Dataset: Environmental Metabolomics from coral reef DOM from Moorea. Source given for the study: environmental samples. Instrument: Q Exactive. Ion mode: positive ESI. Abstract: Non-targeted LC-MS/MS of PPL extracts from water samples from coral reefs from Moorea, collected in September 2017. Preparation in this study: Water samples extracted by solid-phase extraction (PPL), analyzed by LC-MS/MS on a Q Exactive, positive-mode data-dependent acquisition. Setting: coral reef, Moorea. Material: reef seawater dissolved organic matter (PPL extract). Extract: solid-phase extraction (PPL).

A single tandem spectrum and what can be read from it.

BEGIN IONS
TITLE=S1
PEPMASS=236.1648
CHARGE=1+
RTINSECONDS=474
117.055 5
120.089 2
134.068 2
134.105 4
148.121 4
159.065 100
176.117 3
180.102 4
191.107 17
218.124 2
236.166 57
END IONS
Tentative composition C14H22NO2+.
